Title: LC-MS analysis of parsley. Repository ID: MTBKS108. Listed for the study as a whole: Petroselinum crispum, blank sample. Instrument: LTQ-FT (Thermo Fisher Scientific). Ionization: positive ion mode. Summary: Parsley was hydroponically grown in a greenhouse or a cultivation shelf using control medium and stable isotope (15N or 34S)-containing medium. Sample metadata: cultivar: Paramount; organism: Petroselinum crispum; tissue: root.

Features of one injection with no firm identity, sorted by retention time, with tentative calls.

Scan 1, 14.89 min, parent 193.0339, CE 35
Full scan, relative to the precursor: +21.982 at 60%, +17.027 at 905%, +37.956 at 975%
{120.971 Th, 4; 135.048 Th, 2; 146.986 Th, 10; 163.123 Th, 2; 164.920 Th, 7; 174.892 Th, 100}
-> Likely inorganic or metal-containing ion.

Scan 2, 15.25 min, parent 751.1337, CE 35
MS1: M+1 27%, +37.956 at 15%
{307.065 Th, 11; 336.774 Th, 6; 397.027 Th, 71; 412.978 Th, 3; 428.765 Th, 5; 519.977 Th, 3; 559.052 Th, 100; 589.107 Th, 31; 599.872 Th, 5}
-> Formula candidates: C26H32N4O20P+ 0.12.

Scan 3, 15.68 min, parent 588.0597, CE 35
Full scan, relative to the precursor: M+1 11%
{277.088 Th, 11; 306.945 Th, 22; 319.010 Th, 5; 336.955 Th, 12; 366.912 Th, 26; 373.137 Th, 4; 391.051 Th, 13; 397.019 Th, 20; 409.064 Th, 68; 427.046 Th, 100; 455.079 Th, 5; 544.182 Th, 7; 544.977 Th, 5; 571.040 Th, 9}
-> Formula candidates: C15H25N3NaO16P2+ 0.79. The first would be C15H25N3O16P2 as [M+Na]+.

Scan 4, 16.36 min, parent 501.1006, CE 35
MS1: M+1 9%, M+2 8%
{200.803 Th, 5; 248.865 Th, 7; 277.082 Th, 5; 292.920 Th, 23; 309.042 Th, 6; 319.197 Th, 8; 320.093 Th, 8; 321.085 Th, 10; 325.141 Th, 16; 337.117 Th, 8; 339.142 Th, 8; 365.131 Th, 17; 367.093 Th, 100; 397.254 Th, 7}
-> Formula candidates: C18H22N4O11P+ 0.15.

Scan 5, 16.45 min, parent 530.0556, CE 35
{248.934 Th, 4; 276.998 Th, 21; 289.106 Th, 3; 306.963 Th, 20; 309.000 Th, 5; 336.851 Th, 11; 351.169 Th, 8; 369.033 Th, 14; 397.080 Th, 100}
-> Unassigned.

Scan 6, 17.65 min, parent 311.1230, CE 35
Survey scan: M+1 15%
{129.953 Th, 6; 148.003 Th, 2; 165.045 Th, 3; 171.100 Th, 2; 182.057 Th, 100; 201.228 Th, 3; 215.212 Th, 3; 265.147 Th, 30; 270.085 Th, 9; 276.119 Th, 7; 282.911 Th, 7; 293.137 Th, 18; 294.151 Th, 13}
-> Formula candidates: C14H19N2O6+ 0.09.

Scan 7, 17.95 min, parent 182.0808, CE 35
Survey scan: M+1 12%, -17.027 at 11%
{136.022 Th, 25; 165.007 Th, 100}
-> Best ion formula, uncertain: C9H12NO3+. A better scan would help confirm this. Much of the strong signal is not assigned to this ion.

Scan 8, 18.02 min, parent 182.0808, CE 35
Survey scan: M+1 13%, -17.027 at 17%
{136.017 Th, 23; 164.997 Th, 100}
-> Best ion formula, uncertain: C9H12NO3+. A better scan would help confirm this. Much of the strong signal is not assigned to this ion.
